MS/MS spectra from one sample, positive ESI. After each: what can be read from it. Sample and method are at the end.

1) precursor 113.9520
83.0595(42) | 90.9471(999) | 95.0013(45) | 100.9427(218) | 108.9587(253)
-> Reads as iron adduct ion (FeCH2N2O+). Estimated probability 0.92. Elutes at 5.6 min.

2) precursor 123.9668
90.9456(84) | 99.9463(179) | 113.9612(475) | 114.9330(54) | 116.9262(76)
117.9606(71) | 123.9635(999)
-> Likely inorganic or metal-containing ion. Estimated probability 0.80. Elutes at 5.7 min.

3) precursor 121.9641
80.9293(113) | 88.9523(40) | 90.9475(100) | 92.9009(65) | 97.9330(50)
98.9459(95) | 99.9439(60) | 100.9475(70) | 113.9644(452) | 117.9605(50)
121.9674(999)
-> Likely inorganic or metal-containing ion. This scan alone may not settle the call. Estimated probability 0.70. Elutes at 5.3 min.

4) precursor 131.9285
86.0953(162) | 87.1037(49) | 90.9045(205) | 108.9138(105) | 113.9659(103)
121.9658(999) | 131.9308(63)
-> Likely inorganic or metal-containing ion. Estimated probability 0.80. Elutes at 5.3 min.

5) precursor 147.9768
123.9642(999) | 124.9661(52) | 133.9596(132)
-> Likely inorganic or metal-containing ion. Estimated probability 0.80. Elutes at 5.9 min.

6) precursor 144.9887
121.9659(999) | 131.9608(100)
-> Likely inorganic or metal-containing ion. Estimated probability 0.80. Elutes at 5.6 min.

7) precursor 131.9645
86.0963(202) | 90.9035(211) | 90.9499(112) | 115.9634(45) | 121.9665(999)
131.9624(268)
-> Likely inorganic or metal-containing ion. Estimated probability 0.80. Elutes at 5.8 min.

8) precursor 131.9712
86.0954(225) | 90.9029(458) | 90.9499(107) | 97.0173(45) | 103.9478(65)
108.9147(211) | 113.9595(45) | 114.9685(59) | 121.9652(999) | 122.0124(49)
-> Likely inorganic or metal-containing ion. Estimated probability 0.80. Elutes at 5.4 min.

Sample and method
Acquired on: maXis
Study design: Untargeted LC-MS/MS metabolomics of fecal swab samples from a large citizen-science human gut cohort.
Run type: blank
Project: AmericanGut3K dataset
Accession: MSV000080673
